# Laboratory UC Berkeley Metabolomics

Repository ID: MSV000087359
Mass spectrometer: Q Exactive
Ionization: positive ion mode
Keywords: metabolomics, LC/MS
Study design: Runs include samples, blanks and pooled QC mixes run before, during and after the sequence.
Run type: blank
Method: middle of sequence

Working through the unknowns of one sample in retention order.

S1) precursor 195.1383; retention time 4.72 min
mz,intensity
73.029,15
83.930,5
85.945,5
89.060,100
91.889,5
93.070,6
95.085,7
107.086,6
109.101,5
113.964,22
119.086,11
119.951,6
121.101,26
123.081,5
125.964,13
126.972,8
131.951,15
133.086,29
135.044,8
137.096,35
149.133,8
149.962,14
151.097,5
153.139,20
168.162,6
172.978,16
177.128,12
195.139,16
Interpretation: Likely formula C12H18O2 ([M+H]+, ion C12H19O2+). (p = 0.87).
Fragment ions: 195.139 C12H19O2+ (precursor); 177.128 C12H17O+ (H2O lost); 149.133 C11H17+ (CH2O2 lost); 137.096 C9H13O+ (C3H6O lost); 123.081 C8H11O+ (C4H8O lost); 121.101 C9H13+ (C3H6O2 lost); 119.086 C9H11+ (C3H8O2 lost); 109.101 C8H13+ (C4H6O2 lost); 107.086 C8H11+ (C4H8O2 lost); 95.085 C7H11+; 93.070 C7H9+; 73.029 C3H5O2+

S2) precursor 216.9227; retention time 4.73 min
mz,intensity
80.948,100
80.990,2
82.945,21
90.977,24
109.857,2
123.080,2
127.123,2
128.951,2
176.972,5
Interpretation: Reads as salt cluster ion (C2O2ClF3Na3+). (p = 0.97)

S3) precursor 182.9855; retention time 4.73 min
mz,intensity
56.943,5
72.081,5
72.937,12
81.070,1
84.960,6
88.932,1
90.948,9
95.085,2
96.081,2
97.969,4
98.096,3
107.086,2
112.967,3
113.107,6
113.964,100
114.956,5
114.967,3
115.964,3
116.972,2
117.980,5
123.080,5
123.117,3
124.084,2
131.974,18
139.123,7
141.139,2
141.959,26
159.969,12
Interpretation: Likely inorganic or metal-containing ion. (p = 0.80)

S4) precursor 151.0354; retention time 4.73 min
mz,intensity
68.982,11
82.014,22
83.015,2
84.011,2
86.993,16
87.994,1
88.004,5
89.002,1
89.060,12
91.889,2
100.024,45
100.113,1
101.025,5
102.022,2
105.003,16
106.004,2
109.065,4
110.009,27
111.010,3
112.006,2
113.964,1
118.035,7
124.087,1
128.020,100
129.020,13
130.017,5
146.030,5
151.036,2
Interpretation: Reads as magnesium adduct ion (MgC5H7N2O2+). (p = 0.79)

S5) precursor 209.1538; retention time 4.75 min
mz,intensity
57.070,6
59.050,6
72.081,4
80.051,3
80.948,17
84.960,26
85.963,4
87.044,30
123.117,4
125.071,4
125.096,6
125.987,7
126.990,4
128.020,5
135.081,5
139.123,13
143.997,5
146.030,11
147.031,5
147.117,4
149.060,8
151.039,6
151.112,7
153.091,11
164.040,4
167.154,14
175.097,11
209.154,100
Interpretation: The ion is C13H21O2+. This scan alone may not settle the call.

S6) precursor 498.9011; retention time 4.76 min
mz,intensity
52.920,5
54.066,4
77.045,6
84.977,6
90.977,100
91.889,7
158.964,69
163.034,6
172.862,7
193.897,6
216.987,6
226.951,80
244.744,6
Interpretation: Reads as salt cluster ion (C7H3O10F6Na6+). (p = 0.96)

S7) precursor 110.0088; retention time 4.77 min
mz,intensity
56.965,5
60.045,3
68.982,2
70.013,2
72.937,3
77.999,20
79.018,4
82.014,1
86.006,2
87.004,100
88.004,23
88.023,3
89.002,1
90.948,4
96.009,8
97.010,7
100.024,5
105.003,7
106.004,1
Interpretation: Reads as magnesium adduct ion (MgC3H4NO2+). (p = 0.94)

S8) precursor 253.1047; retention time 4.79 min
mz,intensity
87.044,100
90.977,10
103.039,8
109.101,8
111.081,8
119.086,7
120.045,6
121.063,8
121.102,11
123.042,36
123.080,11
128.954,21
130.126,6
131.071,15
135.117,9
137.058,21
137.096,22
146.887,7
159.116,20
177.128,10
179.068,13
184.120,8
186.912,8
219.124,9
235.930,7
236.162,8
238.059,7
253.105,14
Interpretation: Tentative composition C11H18NaO5+. The call may need more than this one scan. (p = 0.71).
Fragment ions: 253.105 C11H18NaO5+ (precursor); 179.068 C8H12NaO3+ (C3H6O2 lost); 137.096 C9H13O+; 137.058 C6H10NaO2+; 135.117 C10H15+; 131.071 C6H11O3+; 123.080 C8H11O+; 123.042 C5H8NaO2+; 121.102 C9H13+; 121.063 C6H10NaO+; 119.086 C9H11+; 111.081 C7H11O+; 109.101 C8H13+; 103.039 C4H7O3+; 87.044 C4H7O2+
